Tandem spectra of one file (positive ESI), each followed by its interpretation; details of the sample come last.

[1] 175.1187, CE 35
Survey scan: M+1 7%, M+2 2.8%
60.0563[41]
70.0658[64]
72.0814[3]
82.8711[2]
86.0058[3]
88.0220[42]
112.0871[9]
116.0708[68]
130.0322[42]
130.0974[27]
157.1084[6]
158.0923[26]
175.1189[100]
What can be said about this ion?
Precursor loses NH3 to 158.0923, CH3NO to 130.0974. Tentatively Arginine, NC(N)=NCCCC(N)C(=O)O (C6H14N4O2, [M+H]+). Likely class: Carboxylic acids and derivatives. RT = 848 s.
Candidates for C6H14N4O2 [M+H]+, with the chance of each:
Arginine, NC(N)=NCCCC(N)C(=O)O (0.70)
none of these (0.30)

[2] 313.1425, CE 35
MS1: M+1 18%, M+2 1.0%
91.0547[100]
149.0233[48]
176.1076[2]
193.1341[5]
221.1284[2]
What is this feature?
[M+H]+ of C19H20O4; probably Benzyl butyl phthalate, CCCCOC(=O)c1ccccc1C(=O)OCc1ccccc1 or a near isomer. Likely class: Benzene and substituted derivatives. RT = 838 s.
Candidates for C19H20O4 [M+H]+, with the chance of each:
Benzyl butyl phthalate, CCCCOC(=O)c1ccccc1C(=O)OCc1ccccc1 (0.86)
none of these (0.14)

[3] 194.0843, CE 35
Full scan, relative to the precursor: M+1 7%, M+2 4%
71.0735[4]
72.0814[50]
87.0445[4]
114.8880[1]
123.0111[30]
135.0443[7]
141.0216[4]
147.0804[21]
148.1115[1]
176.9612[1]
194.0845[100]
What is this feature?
Best ion formula, uncertain: C7H16NO3S+. RT = 852 s

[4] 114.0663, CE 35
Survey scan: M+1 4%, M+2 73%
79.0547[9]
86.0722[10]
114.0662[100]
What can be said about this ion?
Precursor loses CO to 86.0722. C4H8N3O+; most likely C4H7N3O as [M+H]+. No structure assigned. RT = 849 s.
Candidates, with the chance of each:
Creatinine, CN1CC(=O)NC1=N as [M+H]+ (0.42)
Creatine, CN(CC(=O)O)C(=N)N as [M+H-H2O]+ (0.06)
none of these (0.52)

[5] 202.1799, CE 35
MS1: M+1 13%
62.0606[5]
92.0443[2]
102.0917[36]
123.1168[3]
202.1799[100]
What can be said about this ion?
[M+H]+ of C11H23NO2, probably 4-Hydroxy-1-(2-hydroxyethyl)-2,2,6,6-tetramethylpiperidine, CC1(C)CC(O)CC(C)(C)N1CCO. RT = 842 s.
Candidates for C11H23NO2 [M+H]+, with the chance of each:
4-Hydroxy-1-(2-hydroxyethyl)-2,2,6,6-tetramethylpiperidine, CC1(C)CC(O)CC(C)(C)N1CCO (0.78)
1-(2-hydroxyethyl)-2,2,5,6-tetramethylpiperidin-4-ol, CC1C(O)CC(C)(C)N(CCO)C1C (0.04)
1-(2-hydroxyethyl)-2,2,5,5-tetramethylpiperidin-4-ol, CC1(C)CN(CCO)C(C)(C)CC1O (0.04)
none of these (0.14)

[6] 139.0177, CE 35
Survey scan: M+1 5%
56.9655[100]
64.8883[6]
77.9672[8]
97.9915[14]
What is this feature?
Likely inorganic or metal-containing ion. RT = 856 s

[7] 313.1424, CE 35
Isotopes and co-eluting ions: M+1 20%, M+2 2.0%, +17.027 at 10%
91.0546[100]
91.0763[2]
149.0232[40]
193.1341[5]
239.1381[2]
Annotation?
[M+H]+ of C19H20O4; probably Benzyl butyl phthalate, CCCCOC(=O)c1ccccc1C(=O)OCc1ccccc1 or a near isomer. Likely class: Benzene and substituted derivatives. RT = 863 s.
Candidates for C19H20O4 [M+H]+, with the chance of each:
Benzyl butyl phthalate, CCCCOC(=O)c1ccccc1C(=O)OCc1ccccc1 (0.86)
none of these (0.14)

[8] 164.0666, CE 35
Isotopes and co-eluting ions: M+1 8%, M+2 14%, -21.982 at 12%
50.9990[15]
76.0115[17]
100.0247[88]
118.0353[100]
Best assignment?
Likely magnesium adduct ion: MgC6H10N3O+. A better scan would help confirm this. RT = 856 s

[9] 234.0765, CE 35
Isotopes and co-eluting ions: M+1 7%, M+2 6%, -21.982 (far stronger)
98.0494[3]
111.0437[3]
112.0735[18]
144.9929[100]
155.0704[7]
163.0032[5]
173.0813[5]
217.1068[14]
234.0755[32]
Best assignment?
Tentatively C[N+](C)(CCO)CCCS(=O)(=O)[O-] (C7H17NO4S, [M+Na]+). RT = 849 s.
Candidates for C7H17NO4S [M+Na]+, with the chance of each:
C[N+](C)(CCO)CCCS(=O)(=O)[O-] (0.59)
none of these (0.41)

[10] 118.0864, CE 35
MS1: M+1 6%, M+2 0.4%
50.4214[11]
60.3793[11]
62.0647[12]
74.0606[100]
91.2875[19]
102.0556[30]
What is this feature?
Ion formula C5H12NO2+; adduct and structure open. RT = 863 s

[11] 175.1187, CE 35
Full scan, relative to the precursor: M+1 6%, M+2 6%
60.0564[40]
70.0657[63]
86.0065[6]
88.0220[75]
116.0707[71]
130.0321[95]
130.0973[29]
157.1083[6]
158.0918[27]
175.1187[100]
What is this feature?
Precursor loses NH3 to 158.0918, CH3NO to 130.0973. [M+H]+ of C6H14N4O2, probably Arginine, NC(N)=NCCCC(N)C(=O)O. Likely class: Carboxylic acids and derivatives. RT = 873 s.
Candidates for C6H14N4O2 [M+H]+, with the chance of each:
Arginine, NC(N)=NCCCC(N)C(=O)O (0.89)
none of these (0.11)

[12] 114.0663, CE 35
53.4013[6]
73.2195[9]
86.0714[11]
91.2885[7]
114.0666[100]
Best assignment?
Precursor loses CO to 86.0714. Ion formula C4H8N3O+; adduct and structure open. A better scan would help confirm this. The spectrum may be mixed. RT = 873 s

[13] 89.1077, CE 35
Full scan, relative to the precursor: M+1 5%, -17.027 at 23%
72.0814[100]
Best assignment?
Precursor loses NH3 to 72.0814. [M+H]+ of C4H12N2, probably Putrescine, NCCCCN. Likely class: Organonitrogen compounds. RT = 866 s.
Candidates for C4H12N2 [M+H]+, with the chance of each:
Putrescine, NCCCCN (0.90)
none of these (0.10)

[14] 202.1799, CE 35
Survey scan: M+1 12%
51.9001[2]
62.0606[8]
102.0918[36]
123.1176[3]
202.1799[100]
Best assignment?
[M+H]+ of C11H23NO2, probably 4-Hydroxy-1-(2-hydroxyethyl)-2,2,6,6-tetramethylpiperidine, CC1(C)CC(O)CC(C)(C)N1CCO. Likely class: Piperidines. RT = 870 s.
Candidates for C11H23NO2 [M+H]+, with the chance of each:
4-Hydroxy-1-(2-hydroxyethyl)-2,2,6,6-tetramethylpiperidine, CC1(C)CC(O)CC(C)(C)N1CCO (0.78)
1-(2-hydroxyethyl)-2,2,5,6-tetramethylpiperidin-4-ol, CC1C(O)CC(C)(C)N(CCO)C1C (0.04)
1-(2-hydroxyethyl)-2,2,5,5-tetramethylpiperidin-4-ol, CC1(C)CN(CCO)C(C)(C)CC1O (0.04)
none of these (0.14)

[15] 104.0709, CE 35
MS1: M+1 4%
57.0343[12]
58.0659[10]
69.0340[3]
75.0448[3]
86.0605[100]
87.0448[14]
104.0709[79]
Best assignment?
Precursor loses NH3 to 87.0448, H2O to 86.0605. Tentatively 3-aminoisobutanoic acid, CC(CN)C(=O)O (C4H9NO2, [M+H]+). RT = 859 s.
Candidates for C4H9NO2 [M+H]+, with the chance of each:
3-aminoisobutanoic acid, CC(CN)C(=O)O (0.62)
none of these (0.38)

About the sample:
Sample origin: Mus musculus
Acquired on: Thermo Q Exactive Orbitrap
Time: embryonic day 15
Treatment: 13C-glucose infusion of dam for 3 hours
Health: normal pregnancy (euglycemic)
Genotype: wild type dam
Material: fetal brain
Data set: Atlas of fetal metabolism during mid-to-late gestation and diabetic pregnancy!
